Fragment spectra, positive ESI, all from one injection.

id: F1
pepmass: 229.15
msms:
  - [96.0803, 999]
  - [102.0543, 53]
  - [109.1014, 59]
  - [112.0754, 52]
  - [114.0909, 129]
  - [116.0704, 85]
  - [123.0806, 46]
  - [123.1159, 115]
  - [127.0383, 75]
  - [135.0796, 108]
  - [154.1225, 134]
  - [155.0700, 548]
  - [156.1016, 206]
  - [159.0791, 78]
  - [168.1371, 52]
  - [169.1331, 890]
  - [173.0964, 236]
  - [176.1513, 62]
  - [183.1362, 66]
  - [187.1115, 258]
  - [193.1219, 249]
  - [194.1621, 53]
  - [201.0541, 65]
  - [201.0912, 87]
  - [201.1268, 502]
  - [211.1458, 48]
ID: Small ions: 154.1225 C9H16NO+. Retention time: 340 s.

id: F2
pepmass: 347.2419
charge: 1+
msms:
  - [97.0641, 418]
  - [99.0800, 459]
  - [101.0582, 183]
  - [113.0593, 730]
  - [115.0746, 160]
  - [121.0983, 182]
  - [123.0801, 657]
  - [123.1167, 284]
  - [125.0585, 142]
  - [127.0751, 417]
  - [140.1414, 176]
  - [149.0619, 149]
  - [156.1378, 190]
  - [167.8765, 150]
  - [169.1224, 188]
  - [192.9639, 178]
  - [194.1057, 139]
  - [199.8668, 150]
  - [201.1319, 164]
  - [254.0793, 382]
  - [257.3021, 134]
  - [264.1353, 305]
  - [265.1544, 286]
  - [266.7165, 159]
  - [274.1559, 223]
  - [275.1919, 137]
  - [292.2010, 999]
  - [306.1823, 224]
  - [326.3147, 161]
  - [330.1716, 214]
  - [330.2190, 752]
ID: Small ions: 169.1224 C10H17O2+, 156.1378 C9H18NO+, 127.0751 C7H11O2+, 123.1167 C9H15+, 123.0801 C8H11O+, 113.0593 C6H9O2+, 99.0800 C6H11O+. Retention time: 354 s.

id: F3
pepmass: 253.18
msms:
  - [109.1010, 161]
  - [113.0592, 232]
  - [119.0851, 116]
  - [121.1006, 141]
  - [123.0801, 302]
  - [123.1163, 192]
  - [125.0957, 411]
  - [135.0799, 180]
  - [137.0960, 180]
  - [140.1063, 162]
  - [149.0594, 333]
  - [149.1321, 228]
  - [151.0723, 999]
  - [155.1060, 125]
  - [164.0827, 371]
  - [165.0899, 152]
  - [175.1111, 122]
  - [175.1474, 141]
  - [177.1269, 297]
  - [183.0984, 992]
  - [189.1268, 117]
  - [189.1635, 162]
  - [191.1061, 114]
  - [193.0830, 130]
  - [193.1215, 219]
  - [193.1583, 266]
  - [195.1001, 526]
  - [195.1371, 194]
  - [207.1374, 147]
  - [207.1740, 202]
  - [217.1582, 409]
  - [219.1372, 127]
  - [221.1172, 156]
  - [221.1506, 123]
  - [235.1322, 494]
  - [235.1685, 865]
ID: Small ions: 155.1060 C9H15O2+, 149.1321 C11H17+, 137.0960 C9H13O+, 135.0799 C9H11O+, 125.0957 C8H13O+, 123.1163 C9H15+, 123.0801 C8H11O+, 121.1006 C9H13+, 119.0851 C9H11+, 113.0592 C6H9O2+, 109.1010 C8H13+. Retention time: 358 s.

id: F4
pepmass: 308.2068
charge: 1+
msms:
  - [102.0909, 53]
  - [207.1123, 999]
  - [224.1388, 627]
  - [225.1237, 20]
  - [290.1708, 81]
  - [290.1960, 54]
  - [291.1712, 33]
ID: Small ions: 102.0909 C5H12NO+. Retention time: 364 s.

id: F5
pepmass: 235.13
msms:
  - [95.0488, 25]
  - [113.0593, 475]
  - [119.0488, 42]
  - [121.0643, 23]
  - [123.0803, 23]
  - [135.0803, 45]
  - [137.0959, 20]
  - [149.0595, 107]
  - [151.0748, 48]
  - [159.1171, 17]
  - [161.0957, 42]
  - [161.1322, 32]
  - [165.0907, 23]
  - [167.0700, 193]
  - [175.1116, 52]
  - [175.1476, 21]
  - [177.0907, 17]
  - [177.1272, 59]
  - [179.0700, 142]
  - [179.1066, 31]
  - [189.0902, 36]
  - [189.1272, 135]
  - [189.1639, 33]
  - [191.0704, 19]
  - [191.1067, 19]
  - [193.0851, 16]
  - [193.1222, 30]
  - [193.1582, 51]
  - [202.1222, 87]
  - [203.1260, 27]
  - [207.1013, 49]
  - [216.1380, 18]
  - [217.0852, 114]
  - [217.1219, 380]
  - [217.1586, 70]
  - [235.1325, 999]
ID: Small ions: 113.0593 C6H9O2+, 95.0488 C6H7O+. Retention time: 367 s.

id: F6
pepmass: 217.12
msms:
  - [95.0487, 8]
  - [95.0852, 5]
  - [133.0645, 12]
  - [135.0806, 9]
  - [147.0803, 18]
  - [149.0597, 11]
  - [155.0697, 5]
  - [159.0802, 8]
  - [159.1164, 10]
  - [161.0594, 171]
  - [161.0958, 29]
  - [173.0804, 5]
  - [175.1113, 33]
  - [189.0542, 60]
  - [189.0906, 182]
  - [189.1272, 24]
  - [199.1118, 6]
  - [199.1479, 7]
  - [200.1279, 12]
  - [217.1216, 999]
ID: Small ions: 159.1164 C12H15+, 135.0806 C9H11O+. Retention time: 368 s.

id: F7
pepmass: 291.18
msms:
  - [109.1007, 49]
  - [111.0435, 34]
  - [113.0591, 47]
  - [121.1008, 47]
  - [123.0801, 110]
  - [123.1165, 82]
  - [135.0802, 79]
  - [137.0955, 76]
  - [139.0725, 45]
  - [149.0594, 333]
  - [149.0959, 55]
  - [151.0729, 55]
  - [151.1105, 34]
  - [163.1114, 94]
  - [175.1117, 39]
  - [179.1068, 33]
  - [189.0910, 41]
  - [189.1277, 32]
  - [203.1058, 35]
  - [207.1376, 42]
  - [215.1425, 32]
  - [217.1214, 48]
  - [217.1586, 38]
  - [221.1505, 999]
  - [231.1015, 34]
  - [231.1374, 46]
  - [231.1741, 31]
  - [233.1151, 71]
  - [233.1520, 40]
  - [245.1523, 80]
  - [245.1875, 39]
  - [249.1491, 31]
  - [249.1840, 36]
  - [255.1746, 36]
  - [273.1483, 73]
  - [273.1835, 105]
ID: Small ions: 123.1165 C9H15+. Retention time: 369 s.

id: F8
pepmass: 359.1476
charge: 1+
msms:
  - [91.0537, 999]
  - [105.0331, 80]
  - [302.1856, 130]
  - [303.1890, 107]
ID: Small ions: 91.0537 C7H7+. Possible markers: 91.0537 (benzyl or tropylium). Retention time: 384 s.

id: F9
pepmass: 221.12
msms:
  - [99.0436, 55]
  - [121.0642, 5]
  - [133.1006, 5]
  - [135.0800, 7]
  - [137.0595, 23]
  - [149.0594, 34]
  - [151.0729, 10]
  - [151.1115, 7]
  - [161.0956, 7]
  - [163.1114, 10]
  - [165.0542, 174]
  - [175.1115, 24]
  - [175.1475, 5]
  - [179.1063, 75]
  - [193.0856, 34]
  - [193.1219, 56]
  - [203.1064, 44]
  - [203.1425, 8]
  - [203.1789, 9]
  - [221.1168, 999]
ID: No confident match or formula. Retention time: 384 s.

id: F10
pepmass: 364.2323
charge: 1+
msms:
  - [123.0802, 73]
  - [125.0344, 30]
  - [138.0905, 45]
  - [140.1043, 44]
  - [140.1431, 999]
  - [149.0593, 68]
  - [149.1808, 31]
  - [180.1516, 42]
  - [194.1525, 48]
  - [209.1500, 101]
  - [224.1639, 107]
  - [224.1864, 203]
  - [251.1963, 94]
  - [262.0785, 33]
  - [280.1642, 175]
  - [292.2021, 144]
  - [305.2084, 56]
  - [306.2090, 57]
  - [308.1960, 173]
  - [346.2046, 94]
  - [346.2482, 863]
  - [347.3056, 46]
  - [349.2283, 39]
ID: Small ions: 140.1431 C9H18N+, 123.0802 C8H11O+. Retention time: 397 s.

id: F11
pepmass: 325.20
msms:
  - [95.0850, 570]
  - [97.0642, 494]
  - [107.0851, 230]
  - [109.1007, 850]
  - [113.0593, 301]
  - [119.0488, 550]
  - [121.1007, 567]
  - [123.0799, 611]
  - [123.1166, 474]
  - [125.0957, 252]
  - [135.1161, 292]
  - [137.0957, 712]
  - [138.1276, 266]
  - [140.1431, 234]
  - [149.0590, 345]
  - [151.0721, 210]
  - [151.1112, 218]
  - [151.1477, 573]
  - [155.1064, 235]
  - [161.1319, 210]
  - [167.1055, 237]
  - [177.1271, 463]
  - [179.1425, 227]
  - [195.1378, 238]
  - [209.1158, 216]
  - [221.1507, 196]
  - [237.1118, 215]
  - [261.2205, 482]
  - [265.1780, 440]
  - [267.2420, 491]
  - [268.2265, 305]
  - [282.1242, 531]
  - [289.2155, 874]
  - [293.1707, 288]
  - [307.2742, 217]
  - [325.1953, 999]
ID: Small ions: 161.1319 C12H17+, 155.1064 C9H15O2+, 151.1477 C11H19+, 151.1112 C10H15O+, 140.1431 C9H18N+, 138.1276 C9H16N+, 137.0957 C9H13O+, 135.1161 C10H15+, 125.0957 C8H13O+, 123.1166 C9H15+, 123.0799 C8H11O+, 121.1007 C9H13+, 113.0593 C6H9O2+, 109.1007 C8H13+, 107.0851 C8H11+, 95.0850 C7H11+. Retention time: 407 s.

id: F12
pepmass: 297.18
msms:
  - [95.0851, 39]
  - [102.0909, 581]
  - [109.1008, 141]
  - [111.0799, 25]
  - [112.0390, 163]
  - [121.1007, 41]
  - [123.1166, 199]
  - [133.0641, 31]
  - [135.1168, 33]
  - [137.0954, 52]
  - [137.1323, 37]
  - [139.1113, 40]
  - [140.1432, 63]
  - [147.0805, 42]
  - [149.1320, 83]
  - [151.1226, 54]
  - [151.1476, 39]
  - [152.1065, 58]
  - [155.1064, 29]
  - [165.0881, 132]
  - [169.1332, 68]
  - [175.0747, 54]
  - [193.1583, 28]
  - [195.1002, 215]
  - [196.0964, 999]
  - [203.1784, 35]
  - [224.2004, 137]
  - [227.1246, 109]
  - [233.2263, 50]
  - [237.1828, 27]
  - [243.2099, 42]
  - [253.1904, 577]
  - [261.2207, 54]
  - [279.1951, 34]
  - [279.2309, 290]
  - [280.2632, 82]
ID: Small ions: 169.1332 C9H17N2O+, 152.1065 C9H14NO+, 151.1226 C9H15N2+, 149.1320 C11H17+, 140.1432 C9H18N+, 137.0954 C9H13O+, 123.1166 C9H15+, 112.0390 C5H6NO2+, 109.1008 C8H13+, 102.0909 C5H12NO+. Retention time: 413 s.

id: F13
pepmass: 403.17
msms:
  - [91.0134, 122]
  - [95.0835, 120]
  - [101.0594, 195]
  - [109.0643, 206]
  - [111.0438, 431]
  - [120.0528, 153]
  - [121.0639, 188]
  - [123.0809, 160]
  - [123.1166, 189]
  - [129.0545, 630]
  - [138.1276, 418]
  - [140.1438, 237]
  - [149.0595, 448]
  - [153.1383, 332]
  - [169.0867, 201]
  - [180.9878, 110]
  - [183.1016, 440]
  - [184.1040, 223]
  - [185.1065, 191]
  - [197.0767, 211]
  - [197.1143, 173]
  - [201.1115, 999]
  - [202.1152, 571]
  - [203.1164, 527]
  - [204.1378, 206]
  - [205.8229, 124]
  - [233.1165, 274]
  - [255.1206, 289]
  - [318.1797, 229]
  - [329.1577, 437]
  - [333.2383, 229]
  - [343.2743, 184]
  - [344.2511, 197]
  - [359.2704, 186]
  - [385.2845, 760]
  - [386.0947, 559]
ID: Small ions: 153.1383 C9H17N2+, 138.1276 C9H16N+, 129.0545 C6H9O3+, 123.1166 C9H15+, 111.0438 C6H7O2+, 109.0643 C7H9O+, 101.0594 C5H9O2+. Retention time: 424 s.

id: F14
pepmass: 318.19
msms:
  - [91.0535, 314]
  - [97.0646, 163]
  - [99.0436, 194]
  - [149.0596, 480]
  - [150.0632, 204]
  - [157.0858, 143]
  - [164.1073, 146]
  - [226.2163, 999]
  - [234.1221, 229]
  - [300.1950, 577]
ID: Small ions: 157.0858 C8H13O3+, 99.0436 C5H7O2+, 97.0646 C6H9O+, 91.0535 C7H7+. Possible markers: 91.0535 (benzyl or tropylium). Retention time: 426 s.

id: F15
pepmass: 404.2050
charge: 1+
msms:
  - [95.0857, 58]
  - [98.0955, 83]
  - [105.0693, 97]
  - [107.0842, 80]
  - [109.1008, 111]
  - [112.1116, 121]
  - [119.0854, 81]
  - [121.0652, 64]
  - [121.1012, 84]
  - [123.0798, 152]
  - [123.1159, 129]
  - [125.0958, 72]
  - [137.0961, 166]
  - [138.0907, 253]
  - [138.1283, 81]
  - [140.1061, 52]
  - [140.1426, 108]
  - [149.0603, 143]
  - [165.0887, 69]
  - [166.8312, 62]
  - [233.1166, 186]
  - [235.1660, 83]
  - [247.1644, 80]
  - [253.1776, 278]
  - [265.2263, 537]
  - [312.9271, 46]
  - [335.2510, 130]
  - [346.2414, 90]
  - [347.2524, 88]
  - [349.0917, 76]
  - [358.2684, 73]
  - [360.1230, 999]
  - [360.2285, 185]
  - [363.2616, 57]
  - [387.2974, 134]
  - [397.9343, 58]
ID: Small ions: 140.1426 C9H18N+, 138.0907 C8H12NO+, 137.0961 C9H13O+, 125.0958 C8H13O+, 123.1159 C9H15+, 121.1012 C9H13+, 119.0854 C9H11+, 112.1116 C7H14N+, 109.1008 C8H13+, 105.0693 C8H9+, 98.0955 C6H12N+, 95.0857 C7H11+. Retention time: 433 s.

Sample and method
Sample origin: Homo sapiens
Acquired on: LTQ Orbitrap Velos
Study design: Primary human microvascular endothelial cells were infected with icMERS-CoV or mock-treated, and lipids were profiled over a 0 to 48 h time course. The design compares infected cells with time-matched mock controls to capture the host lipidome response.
Extract: MPLEx chloroform phase (lipids)
Treatment: mock infection
Material: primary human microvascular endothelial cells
Time: 48 h
Method: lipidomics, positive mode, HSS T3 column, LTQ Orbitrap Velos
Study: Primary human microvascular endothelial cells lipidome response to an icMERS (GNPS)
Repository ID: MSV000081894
